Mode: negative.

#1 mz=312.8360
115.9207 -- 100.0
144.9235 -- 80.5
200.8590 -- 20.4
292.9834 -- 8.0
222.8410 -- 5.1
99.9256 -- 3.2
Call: Likely inorganic or metal-containing ion. Estimated probability 0.80.

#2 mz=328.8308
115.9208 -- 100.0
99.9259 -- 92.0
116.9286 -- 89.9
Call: Likely inorganic or metal-containing ion. Estimated probability 0.80.

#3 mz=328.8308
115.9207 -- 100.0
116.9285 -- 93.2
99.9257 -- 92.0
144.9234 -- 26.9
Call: Likely inorganic or metal-containing ion. Estimated probability 0.80.

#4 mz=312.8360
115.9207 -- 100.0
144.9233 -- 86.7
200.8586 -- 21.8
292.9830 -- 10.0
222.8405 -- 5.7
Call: Likely inorganic or metal-containing ion. Estimated probability 0.80.

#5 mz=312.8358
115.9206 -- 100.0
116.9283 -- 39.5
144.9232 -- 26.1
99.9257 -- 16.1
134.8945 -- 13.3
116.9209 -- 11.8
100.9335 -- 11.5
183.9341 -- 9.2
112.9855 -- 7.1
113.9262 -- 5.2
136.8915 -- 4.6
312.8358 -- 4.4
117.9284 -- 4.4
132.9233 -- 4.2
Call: Likely inorganic or metal-containing ion. Estimated probability 0.80.

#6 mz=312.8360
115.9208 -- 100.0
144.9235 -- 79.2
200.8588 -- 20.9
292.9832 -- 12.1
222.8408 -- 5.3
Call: Likely inorganic or metal-containing ion. Estimated probability 0.80.

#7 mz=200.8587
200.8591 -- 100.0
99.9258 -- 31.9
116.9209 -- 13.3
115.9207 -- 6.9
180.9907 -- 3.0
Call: Likely inorganic or metal-containing ion. Estimated probability 0.65.

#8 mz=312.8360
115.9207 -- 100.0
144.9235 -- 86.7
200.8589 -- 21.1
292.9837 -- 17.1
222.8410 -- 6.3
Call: Likely inorganic or metal-containing ion. Estimated probability 0.80.
